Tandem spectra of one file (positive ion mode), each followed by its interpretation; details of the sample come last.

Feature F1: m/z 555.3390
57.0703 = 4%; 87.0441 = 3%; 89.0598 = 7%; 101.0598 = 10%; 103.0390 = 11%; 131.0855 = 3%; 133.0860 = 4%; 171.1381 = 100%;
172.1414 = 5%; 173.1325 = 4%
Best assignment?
Low-mass fragments fit 171.1381 C10H19O2+, 103.0390 C4H7O3+, 101.0598 C5H9O2+, 89.0598 C4H9O2+. Ranked ion formulas (unconfirmed): C26H51O12+ (score 0.17, explains 89%). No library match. RT 5.3 min.

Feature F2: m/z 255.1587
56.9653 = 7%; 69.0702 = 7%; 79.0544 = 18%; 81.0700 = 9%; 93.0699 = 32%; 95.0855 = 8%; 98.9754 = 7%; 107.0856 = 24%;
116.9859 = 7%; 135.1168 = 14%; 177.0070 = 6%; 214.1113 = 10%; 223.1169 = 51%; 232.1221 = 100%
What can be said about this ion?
Tentative composition C14H23O4+. Much of the strong signal is not assigned to this ion. RT 5.4 min.

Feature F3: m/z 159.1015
55.0547 = 11% "C4H7+"; 57.0340 = 7% "C3H5O+"; 79.0544 = 9% "C6H7+ (C2H8O3 lost)"; 81.0701 = 100% "C6H9+ (C2H6O3 lost)"; 97.0077 = 9%; 99.0804 = 4% "C6H11O+ (C2H4O2 lost)"; 106.9920 = 8%; 125.0026 = 21%
Annotation?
C8H15O3+; most likely C8H14O3 as [M+H]+. No structure assigned. (p = 0.85). RT 5.5 min.
Possible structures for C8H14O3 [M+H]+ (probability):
[(1R,2S)-2-hydroxy-2-methylcyclopentyl] acetate, CC(=O)OC1CCCC1(C)O, p=0.06
2-(1-hydroxycyclobutyl)ethyl acetate, CC(=O)OCCC1(O)CCC1, p=0.05
CC(=O)OC1C(C)CCC1O (in silico), p=0.03
none of these, p=0.86

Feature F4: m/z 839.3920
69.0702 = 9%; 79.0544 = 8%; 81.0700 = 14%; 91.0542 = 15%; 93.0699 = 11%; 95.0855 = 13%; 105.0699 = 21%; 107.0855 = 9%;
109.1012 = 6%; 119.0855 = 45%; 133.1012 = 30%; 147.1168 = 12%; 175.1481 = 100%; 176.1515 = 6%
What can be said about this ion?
Low-mass fragments fit 147.1168 C11H15+, 119.0855 C9H11+, 109.1012 C8H13+, 107.0855 C8H11+, 105.0699 C8H9+, 95.0855 C7H11+, 93.0699 C7H9+, 91.0542 C7H7+, 81.0700 C6H9+, 79.0544 C6H7+, 69.0702 C5H9+. Commonly read as 91.0542 (benzyl or tropylium), though other structures fit. No formula scored well. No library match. RT 5.8 min.

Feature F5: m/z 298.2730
56.0500 = 10% "C3H6N+"; 67.0546 = 14% "C5H7+"; 69.0702 = 11% "C5H9+"; 81.0700 = 19% "C6H9+"; 93.0699 = 10% "C7H9+"; 95.0855 = 20% "C7H11+"; 98.9753 = 13%; 109.1013 = 9% "C8H13+";
116.9859 = 14%; 121.1012 = 11% "C9H13+"; 134.9964 = 11%; 250.2529 = 10% "C17H32N+ (CH4O2 lost)"; 262.2530 = 9% "C18H32N+ (2 H2O lost)"; 280.2630 = 100% "C18H34NO+ (H2O lost)"
What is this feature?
A weak lead: SPB 18:2;O2, C18H35NO2, [M+H]+. (p = 0.50). RT 5.8 min.

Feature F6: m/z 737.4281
71.0859 = 17% "C5H11+"; 79.0545 = 16% "C6H7+"; 81.0700 = 23% "C6H9+"; 87.0441 = 39% "C4H7O2+"; 89.0597 = 100% "C4H9O2+"; 93.0698 = 19% "C7H9+"; 95.0855 = 24% "C7H11+"; 107.0856 = 16% "C8H11+";
119.0857 = 18% "C9H11+"; 131.0854 = 16% "C10H11+"; 133.0859 = 56%; 239.1794 = 31% "C18H23+"; 371.1622 = 16%; 737.4271 = 55% "C34H66NaO15+ precursor"
Best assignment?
[M+Na]+ of C34H66O15; best candidate, uncertain: CCCCCCCCCC(=O)OCCOCCOCCOCCOCCOCCOCCOCCOCCOCCOCCOCC(=O)O. Class: Carboxylic acids and derivatives. Another ion of the same compound would help confirm this. (p = 0.51). RT 6.0 min.

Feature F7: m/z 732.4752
59.0496 = 7% "C3H7O+"; 71.0858 = 7% "C5H11+"; 87.0441 = 16% "C4H7O2+"; 89.0597 = 46% "C4H9O2+"; 95.0855 = 7% "C7H11+"; 103.0389 = 15% "C4H7O3+"; 133.0859 = 24%; 177.1121 = 7% "C8H17O4+";
199.1692 = 100% "C12H23O2+"; 200.1727 = 6%; 257.1744 = 10% "C14H25O4+"; 383.1558 = 8% "C15H27O11+"; 401.1670 = 50% "C15H29O12+"; 419.1768 = 13% "C15H31O13+"
What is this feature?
[M+NH4]+ of C34H66O15; best candidate, uncertain: CCCCCCCCCC(=O)OCCOCCOCCOCCOCCOCCOCCOCCOCCOCCOCCOCC(=O)O. Class: Carboxylic acids and derivatives. (p = 0.51). RT 6.0 min.
Possible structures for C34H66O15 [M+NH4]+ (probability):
CCCCCCCCCC(=O)OCCOCCOCCOCCOCCOCCOCCOCCOCCOCCOCCOCC(=O)O, p=0.51
CCCCCCCCCC(=O)OCCOC(=O)COCCOCCOCCOCCOCCOCCOCCOCCOCCOCCO (in silico), p=0.05
none of these, p=0.44

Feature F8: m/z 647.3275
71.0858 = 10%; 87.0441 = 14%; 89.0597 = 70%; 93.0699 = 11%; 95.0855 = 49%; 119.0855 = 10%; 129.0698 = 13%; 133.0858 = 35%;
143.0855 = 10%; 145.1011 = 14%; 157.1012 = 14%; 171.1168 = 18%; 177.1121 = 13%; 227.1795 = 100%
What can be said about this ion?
Ranked ion formulas (unconfirmed): C31H51O14+ (score 0.74, explains 96%). If right, neutral C31H50O14, [M+H]+. Assuming C31H51O14+: main product ions: 227.1795 C17H23+, 177.1121 C8H17O4+, 171.1168 C13H15+, 157.1012 C12H13+, 145.1011 C11H13+, 143.0855 C11H11+, 129.0698 C10H9+, 119.0855 C9H11+, 95.0855 C7H11+, 93.0699 C7H9+, 89.0597 C4H9O2+, 87.0441 C4H7O2+, 71.0858 C5H11+. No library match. RT 6.1 min.

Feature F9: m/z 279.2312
67.0546 = 69% "C5H7+"; 69.0702 = 77% "C5H9+"; 81.0700 = 90% "C6H9+"; 83.0856 = 43% "C6H11+"; 93.0699 = 55% "C7H9+"; 95.0855 = 81% "C7H11+"; 107.0855 = 49% "C8H11+"; 109.1013 = 53% "C8H13+";
121.1012 = 45% "C9H13+"; 123.1168 = 26% "C9H15+"; 135.1169 = 49% "C10H15+"; 139.0516 = 100%; 153.1275 = 65% "C10H17O+"; 279.2313 = 43% "C18H31O2+ precursor"
Identity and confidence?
Composition C18H31O2+; not identified further. Class: Fatty Acyls. (p = 1.00). RT 6.8 min.

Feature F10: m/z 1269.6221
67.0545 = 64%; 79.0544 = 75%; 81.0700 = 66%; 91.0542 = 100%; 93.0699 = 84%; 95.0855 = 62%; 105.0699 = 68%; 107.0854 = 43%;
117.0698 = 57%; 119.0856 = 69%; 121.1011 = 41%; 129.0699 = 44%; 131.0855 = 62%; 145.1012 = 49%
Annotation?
Low-mass fragments fit 145.1012 C11H13+, 131.0855 C10H11+, 129.0699 C10H9+, 121.1011 C9H13+, 119.0856 C9H11+, 117.0698 C9H9+, 107.0854 C8H11+, 105.0699 C8H9+, 95.0855 C7H11+, 93.0699 C7H9+, 91.0542 C7H7+, 81.0700 C6H9+, 79.0544 C6H7+, 67.0545 C5H7+. Commonly read as 91.0542 (benzyl or tropylium), though other structures fit. No formula scored well. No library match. RT 7.5 min.

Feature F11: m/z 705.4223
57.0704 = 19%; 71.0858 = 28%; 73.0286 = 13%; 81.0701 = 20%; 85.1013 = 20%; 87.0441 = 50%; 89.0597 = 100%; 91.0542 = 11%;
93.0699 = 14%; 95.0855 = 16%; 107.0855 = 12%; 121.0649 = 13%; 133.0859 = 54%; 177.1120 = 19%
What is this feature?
Low-mass fragments fit 121.0649 C8H9O+, 107.0855 C8H11+, 95.0855 C7H11+, 93.0699 C7H9+, 91.0542 C7H7+, 89.0597 C4H9O2+, 87.0441 C4H7O2+, 85.1013 C6H13+, 81.0701 C6H9+, 73.0286 C3H5O2+, 71.0858 C5H11+, 57.0704 C4H9+. Commonly read as 89.0597 (polyethylene glycol unit), though other structures fit. Ranked ion formulas (unconfirmed): C39H61O11+ (score 0.24, explains 100%). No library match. RT 7.5 min.

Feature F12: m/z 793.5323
57.0703 = 17% "C4H9+"; 67.0545 = 19% "C5H7+"; 71.0858 = 24% "C5H11+"; 81.0700 = 22% "C6H9+"; 87.0441 = 42% "C4H7O2+"; 89.0597 = 100% "C4H9O2+"; 91.0542 = 17% "C7H7+"; 93.0699 = 21% "C7H9+";
95.0855 = 20% "C7H11+"; 105.0699 = 17% "C8H9+"; 107.0855 = 16% "C8H11+"; 119.0855 = 17% "C9H11+"; 133.0858 = 47%; 177.1122 = 16% "C8H17O4+"
Which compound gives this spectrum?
Tentative composition C39H78NaO14+. Another ion of the same compound would help confirm this. (p = 0.60). RT 7.6 min.

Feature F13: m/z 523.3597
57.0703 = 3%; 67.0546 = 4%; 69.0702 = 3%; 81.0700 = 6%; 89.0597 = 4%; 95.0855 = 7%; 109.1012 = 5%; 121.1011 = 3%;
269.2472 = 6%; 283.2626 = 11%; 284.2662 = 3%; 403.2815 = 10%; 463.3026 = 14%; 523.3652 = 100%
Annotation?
Low-mass fragments fit 121.1011 C9H13+, 109.1012 C8H13+, 95.0855 C7H11+, 89.0597 C4H9O2+, 81.0700 C6H9+, 69.0702 C5H9+, 67.0546 C5H7+, 57.0703 C4H9+. Commonly read as 89.0597 (polyethylene glycol unit), though other structures fit. Ranked ion formulas (unconfirmed): C28H52NaO7+ (score 0.20, explains 96%). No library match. RT 7.7 min.

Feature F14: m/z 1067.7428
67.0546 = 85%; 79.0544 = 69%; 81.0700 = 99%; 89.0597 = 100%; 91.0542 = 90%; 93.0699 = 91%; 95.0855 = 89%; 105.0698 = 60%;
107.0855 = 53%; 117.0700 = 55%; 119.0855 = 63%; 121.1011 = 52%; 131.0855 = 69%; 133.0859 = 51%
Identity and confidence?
Low-mass fragments fit 131.0855 C10H11+, 121.1011 C9H13+, 119.0855 C9H11+, 117.0700 C9H9+, 107.0855 C8H11+, 105.0698 C8H9+, 95.0855 C7H11+, 93.0699 C7H9+, 91.0542 C7H7+, 89.0597 C4H9O2+, 81.0700 C6H9+, 79.0544 C6H7+, 67.0546 C5H7+. Commonly read as 91.0542 (benzyl or tropylium), 89.0597 (polyethylene glycol unit), though other structures fit. No formula scored well. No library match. RT 8.3 min.

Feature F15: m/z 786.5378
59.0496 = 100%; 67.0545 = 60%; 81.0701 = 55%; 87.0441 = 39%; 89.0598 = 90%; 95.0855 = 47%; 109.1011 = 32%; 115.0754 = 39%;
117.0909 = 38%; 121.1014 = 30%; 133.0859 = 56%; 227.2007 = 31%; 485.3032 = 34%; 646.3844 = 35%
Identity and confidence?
Low-mass fragments fit 121.1014 C9H13+, 115.0754 C6H11O2+, 109.1011 C8H13+, 95.0855 C7H11+, 89.0598 C4H9O2+, 87.0441 C4H7O2+, 81.0701 C6H9+, 67.0545 C5H7+, 59.0496 C3H7O+. Commonly read as 89.0598 (polyethylene glycol unit), though other structures fit. No formula scored well. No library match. RT 9.0 min.

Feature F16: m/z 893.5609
67.0546 = 70% "C5H7+"; 81.0700 = 87% "C6H9+"; 87.0443 = 45% "C4H7O2+"; 89.0597 = 66% "C4H9O2+"; 91.0543 = 51% "C7H7+"; 93.0698 = 65% "C7H9+"; 95.0854 = 100% "C7H11+"; 107.0855 = 48% "C8H11+";
109.1011 = 46% "C8H13+"; 119.0854 = 41% "C9H11+"; 121.1011 = 58% "C9H13+"; 133.0862 = 38%; 133.1011 = 36%; 135.1168 = 35% "C10H15+"
What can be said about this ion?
Tentative composition C44H86KO15+. Another ion of the same compound would help confirm this. (p = 0.51). RT 9.0 min.

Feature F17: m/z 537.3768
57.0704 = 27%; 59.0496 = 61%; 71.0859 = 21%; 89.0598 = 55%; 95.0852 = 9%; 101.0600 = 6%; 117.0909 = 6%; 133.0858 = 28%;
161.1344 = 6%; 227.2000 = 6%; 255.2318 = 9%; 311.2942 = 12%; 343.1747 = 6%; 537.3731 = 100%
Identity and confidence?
Ranked ion formulas (unconfirmed): C31H53O7+ (score 0.55, explains 92%). If right, neutral C31H52O7, [M+H]+. Assuming C31H53O7+: peaks explained: 343.1747 C17H27O7+, 311.2942 C20H39O2+, 255.2318 C16H31O2+, 227.2000 C14H27O2+, 117.0909 C6H13O2+, 101.0600 C5H9O2+, 95.0852 C7H11+, 71.0859 C5H11+, 59.0496 C3H7O+, 57.0704 C4H9+. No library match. RT 9.0 min.

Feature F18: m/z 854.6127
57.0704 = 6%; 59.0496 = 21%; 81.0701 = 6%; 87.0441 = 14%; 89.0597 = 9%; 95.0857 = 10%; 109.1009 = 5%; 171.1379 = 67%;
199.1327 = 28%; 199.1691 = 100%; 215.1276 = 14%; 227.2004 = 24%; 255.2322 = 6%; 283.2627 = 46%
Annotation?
Low-mass fragments fit 171.1379 C10H19O2+, 109.1009 C8H13+, 95.0857 C7H11+, 89.0597 C4H9O2+, 87.0441 C4H7O2+, 81.0701 C6H9+, 59.0496 C3H7O+, 57.0704 C4H9+. No formula scored well. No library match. RT 9.3 min.

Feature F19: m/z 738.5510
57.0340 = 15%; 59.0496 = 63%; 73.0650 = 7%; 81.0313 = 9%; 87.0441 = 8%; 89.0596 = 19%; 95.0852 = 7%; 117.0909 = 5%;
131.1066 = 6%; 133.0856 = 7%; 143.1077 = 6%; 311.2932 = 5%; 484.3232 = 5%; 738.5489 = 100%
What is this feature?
Ranked ion formulas (unconfirmed): C42H76NO9+ (score 0.64, explains 76%). If right, neutral C42H75NO9, [M+H]+. Assuming C42H76NO9+: assigned ions: 311.2932 C20H39O2+, 131.1066 C7H15O2+, 117.0909 C6H13O2+, 95.0852 C7H11+, 87.0441 C4H7O2+, 73.0650 C4H9O+, 59.0496 C3H7O+, 57.0340 C3H5O+. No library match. RT 9.3 min.

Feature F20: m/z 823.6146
59.0496 = 6% "C3H7O+"; 87.0442 = 4% "C4H7O2+"; 171.1378 = 3%; 199.1692 = 10% "C12H23O2+"; 227.2008 = 100% "C14H27O2+"; 228.2043 = 11%; 255.2317 = 10% "C16H31O2+"; 283.2627 = 3%
Annotation?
Tentative composition C44H87O13+. Another ion of the same compound would help confirm this. (p = 0.62). RT 9.3 min.

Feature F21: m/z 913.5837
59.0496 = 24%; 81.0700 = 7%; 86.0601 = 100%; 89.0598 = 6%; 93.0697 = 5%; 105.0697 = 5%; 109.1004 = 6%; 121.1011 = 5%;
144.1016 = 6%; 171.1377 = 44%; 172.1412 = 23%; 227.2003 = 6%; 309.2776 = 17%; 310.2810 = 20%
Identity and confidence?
Low-mass fragments fit 121.1011 C9H13+, 109.1004 C8H13+, 105.0697 C8H9+, 89.0598 C4H9O2+, 86.0601 C4H8NO+, 81.0700 C6H9+, 59.0496 C3H7O+. No formula scored well. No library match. RT 9.4 min.

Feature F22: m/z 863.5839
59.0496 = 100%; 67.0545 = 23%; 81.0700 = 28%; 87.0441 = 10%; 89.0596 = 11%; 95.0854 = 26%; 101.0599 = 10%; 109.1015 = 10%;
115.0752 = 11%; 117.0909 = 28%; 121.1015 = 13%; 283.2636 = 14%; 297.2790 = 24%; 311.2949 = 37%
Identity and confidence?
Low-mass fragments fit 121.1015 C9H13+, 117.0909 C6H13O2+, 115.0752 C6H11O2+, 109.1015 C8H13+, 101.0599 C5H9O2+, 95.0854 C7H11+, 89.0596 C4H9O2+, 87.0441 C4H7O2+, 81.0700 C6H9+, 67.0545 C5H7+, 59.0496 C3H7O+. No formula scored well. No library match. RT 9.5 min.

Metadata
Organism: Homo sapiens
Instrument: Q Exactive
Study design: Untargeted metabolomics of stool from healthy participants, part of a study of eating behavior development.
Run details: method: C18 RP-UHPLC, Q Exactive, positive mode; extract: ethanol-water (9:1); material: stool; clinical group: healthy
Dataset: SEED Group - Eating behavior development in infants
